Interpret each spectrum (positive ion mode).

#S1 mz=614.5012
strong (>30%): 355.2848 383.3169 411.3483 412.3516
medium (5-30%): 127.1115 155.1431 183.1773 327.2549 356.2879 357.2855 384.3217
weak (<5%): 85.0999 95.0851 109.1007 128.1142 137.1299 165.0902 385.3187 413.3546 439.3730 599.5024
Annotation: Tentative composition C35H68NO7+. Retention 696 s.
Peak assignments: 127.1115: C8H15O+; 155.1431: C10H19O+; 327.2549: C19H35O4+; 355.2848: C21H39O4+; 383.3169: C23H43O4+; 411.3483: C25H47O4+

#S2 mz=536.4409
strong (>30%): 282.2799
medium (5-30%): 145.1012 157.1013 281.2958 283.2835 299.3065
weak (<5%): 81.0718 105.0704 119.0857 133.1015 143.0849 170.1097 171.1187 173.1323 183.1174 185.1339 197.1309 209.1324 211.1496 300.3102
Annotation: Low-mass fragments fit 157.1013 C12H13+, 145.1012 C11H13+. Retention 708 s.

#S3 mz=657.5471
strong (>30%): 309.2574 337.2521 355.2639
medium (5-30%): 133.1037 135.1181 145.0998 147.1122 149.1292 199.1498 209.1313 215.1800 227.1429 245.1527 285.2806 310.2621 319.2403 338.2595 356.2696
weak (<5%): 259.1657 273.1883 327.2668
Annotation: C42H73O5+; most likely C42H72O5 as [M+H]+. No structure assigned. (p = 0.86). Retention 713 s.
Peak assignments: 135.1181: C10H15+; 199.1498: C15H19+; 209.1313: C16H17+; 215.1800: C16H23+; 227.1429: C16H19O+; 245.1527: C16H21O2+; 285.2806: C18H37O2+; 309.2574: C23H33+; 319.2403: C24H31+; 327.2668: C23H35O+; 337.2521: C24H33O+; 355.2639: C24H35O2+
Candidates for C42H72O5 [M+H]+, with the chance of each: CCCCCCCCCCCCCCCCCC(=O)OC1CCC2(C)C(CCC3C2CC(=O)C2(C)C(C(C)CCC(=O)O)CCC32)C1 (in silico) (0.15); CCCCCCC(O)CC=CCCCCCCCCOC(=O)CCC(C)C1CCC2C3CCC4CC(O)CCC4(C)C3CC(=O)C12C (in silico) (0.03); none of these (0.82)

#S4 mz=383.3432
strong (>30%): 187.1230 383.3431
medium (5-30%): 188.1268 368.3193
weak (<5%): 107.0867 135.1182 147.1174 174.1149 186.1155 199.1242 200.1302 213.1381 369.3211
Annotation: Tentative composition C26H43N2+. (p = 0.82). Retention 669 s.
Peak assignments: 187.1230: C12H15N2+; 199.1242: C13H15N2+; 213.1381: C14H17N2+; 383.3431: precursor

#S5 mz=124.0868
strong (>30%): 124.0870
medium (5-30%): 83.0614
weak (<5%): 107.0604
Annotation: Tentative composition C6H10N3+. May be an in-source fragment. (p = 0.67). Retention 790 s.
Peak assignments: 83.0614: C4H7N2+ loss of C2H3N; 107.0604: C6H7N2+ loss of NH3; 124.0870: precursor

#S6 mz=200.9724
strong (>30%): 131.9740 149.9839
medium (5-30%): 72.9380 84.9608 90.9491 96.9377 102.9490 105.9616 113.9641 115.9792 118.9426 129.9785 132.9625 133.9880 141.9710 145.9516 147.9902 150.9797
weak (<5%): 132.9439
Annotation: Likely inorganic or metal-containing ion. (p = 0.80). Retention 804 s.

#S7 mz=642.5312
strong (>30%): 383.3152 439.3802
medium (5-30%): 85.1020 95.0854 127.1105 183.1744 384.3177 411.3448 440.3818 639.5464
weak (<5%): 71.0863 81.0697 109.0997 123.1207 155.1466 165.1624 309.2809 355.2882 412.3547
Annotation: Tentative composition C37H72NO7+. Retention 732 s.
Peak assignments: 81.0697: C6H9+; 85.1020: C6H13+; 95.0854: C7H11+; 183.1744: C12H23O+; 309.2809: C20H37O2+; 383.3152: C23H43O4+; 411.3448: C25H47O4+; 439.3802: C27H51O4+

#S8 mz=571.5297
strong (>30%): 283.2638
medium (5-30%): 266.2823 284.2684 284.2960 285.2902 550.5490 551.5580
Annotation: Tentatively 2-[2-(2-tridecoxyethoxy)ethoxy]ethyl hexadecanoate, CCCCCCCCCCCCCCCC(=O)OCCOCCOCCOCCCCCCCCCCCCC or a related isomer (C35H70O5, [M+H]+). (p = 0.70). Retention 743 s.
Peak assignments: 283.2638: C18H35O2+
Candidates for C35H70O5 [M+H]+, with the chance of each: 2-[2-(2-tridecoxyethoxy)ethoxy]ethyl hexadecanoate, CCCCCCCCCCCCCCCC(=O)OCCOCCOCCOCCCCCCCCCCCCC (0.70); none of these (0.30)

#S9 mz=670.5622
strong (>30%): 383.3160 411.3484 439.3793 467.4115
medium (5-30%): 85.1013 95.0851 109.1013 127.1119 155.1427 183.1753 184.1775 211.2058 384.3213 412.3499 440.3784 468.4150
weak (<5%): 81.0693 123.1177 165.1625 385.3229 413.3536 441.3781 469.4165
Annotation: C39H76NO7+; most likely C39H72O7 as [M+NH4]+. No structure assigned. (p = 0.78). Retention 780 s.
Peak assignments: 85.1013: C6H13+; 95.0851: C7H11+; 109.1013: C8H13+; 127.1119: C8H15O+; 155.1427: C10H19O+; 183.1753: C12H23O+; 211.2058: C14H27O+; 383.3160: C23H43O4+; 411.3484: C25H47O4+; 439.3793: C27H51O4+; 467.4115: C29H55O4+

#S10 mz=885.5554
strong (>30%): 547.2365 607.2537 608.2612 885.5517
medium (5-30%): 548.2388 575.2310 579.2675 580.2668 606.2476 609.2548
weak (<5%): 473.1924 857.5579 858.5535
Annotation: C55H73N4O6+; most likely C55H72N4O6 as [M+H]+. No structure assigned. (p = 0.90). Retention 769 s.
Peak assignments: 547.2365: C33H31N4O4+; 575.2310: C34H31N4O5+; 580.2668: C36H38NO6+; 607.2537: C35H35N4O6+; 857.5579: C54H73N4O5+ loss of CO; 885.5517: precursor
Candidates for C55H72N4O6 [M+H]+, with the chance of each: C=CC1=C(C)C2=NC1=CC1=NC(=C(CC)C1=CO)C=c1[nH]c3c(c1C)C(=O)C(C(=O)OC)C=3C1=NC(=C2)C(C)C1CCC(=O)OCC=C(C)CCCC(C)CCCC(C)CCCC(C)C (0.30); C=CC1=C(C)C2=NC1=CC1=NC(=CC3=NC4=C(C5=NC(=C2)C(C)C5CCC(=O)OCC=C(C)CCCC(C)CCCC(C)CCCC(C)C)C(O)(C(=O)OC)C(=O)C4=C3C)C(CC)=C1C (0.07); C=CC1=C2C=C3N=C(C=c4[nH]c5c(c4C)C(=O)C(C(=O)OC)C=5C4=NC(=CC(=N2)C1=CO)C(C)C4CCC(=O)OCC=C(C)CCCC(C)CCCC(C)CCCC(C)C)C(CC)=C3C (0.04); none of these (0.59)

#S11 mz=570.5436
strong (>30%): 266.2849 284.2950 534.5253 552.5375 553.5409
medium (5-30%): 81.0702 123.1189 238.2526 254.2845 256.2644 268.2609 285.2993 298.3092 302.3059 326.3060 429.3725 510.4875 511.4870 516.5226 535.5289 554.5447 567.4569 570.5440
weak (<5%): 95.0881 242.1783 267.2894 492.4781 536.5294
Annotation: A weak lead: Cer 35:0;O3, C35H71NO4, [M+H]+. (p = 0.51). Retention 663 s.
Peak assignments: 81.0702: C6H9+; 238.2526: C16H32N+; 254.2845: C17H36N+; 256.2644: C16H34NO+; 266.2849: C18H36N+; 284.2950: C18H38NO+; 298.3092: C19H40NO+; 302.3059: C18H40NO2+; 326.3060: C20H40NO2+; 492.4781: C32H62NO2+ loss of C3H10O2; 510.4875: C32H64NO3+ loss of C3H8O; 534.5253: C35H68NO2+ loss of 2 H2O; 552.5375: C35H70NO3+ loss of H2O; 570.5440: precursor

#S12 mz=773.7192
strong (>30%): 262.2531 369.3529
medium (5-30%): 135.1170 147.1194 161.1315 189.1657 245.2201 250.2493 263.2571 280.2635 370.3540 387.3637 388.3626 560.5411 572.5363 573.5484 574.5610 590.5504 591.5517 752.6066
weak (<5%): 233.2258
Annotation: The ion is C54H93O2+. This scan alone may not settle the call. Some main peaks are unassigned, so the spectrum may be mixed. Retention 660 s.

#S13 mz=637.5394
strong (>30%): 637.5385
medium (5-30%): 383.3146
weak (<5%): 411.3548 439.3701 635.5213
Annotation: Tentative composition C37H74NaO6+. This ion alone may not settle the call. Retention 731 s.

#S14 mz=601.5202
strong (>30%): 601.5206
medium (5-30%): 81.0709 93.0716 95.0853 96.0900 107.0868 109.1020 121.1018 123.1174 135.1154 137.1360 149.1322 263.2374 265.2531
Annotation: C39H69O4+; most likely C39H70O5 as [M+H-H2O]+. No structure assigned. (p = 0.89). Retention 723 s.
Peak assignments: 81.0709: C6H9+; 95.0853: C7H11+; 107.0868: C8H11+; 109.1020: C8H13+; 121.1018: C9H13+; 123.1174: C9H15+; 149.1322: C11H17+; 263.2374: C18H31O+; 265.2531: C18H33O+; 601.5206: precursor

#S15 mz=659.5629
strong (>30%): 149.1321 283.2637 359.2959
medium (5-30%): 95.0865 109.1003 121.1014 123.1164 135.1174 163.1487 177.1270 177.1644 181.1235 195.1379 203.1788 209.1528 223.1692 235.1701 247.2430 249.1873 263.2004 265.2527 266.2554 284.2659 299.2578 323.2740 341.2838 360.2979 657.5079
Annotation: C42H75O5+; most likely C42H74O5 as [M+H]+. No structure assigned. (p = 0.86). Retention 669 s.
Peak assignments: 95.0865: C7H11+; 109.1003: C8H13+; 121.1014: C9H13+; 123.1164: C9H15+; 135.1174: C10H15+; 149.1321: C11H17+; 163.1487: C12H19+; 177.1270: C12H17O+; 177.1644: C13H21+; 181.1235: C11H17O2+; 195.1379: C12H19O2+; 203.1788: C15H23+; 209.1528: C13H21O2+; 223.1692: C14H23O2+; 235.1701: C15H23O2+; 247.2430: C18H31+; 249.1873: C16H25O2+; 263.2004: C17H27O2+; 265.2527: C18H33O+; 283.2637: C18H35O2+; 299.2578: C18H35O3+; 323.2740: C24H35+; 341.2838: C24H37O+; 359.2959: C24H39O2+

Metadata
Species: Homo sapiens
MS platform: maXis
Preparation in this study: Standard methanol extraction of feces; C18 reversed-phase UHPLC; Bruker maXis Impact Q-TOF, positive mode LC-MS/MS.
Study design: Untargeted LC-MS/MS metabolomics of human fecal samples extracted with methanol.
Method: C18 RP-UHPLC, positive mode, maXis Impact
Material: feces
Extract: methanol
Data set: DDW fecal samples
MassIVE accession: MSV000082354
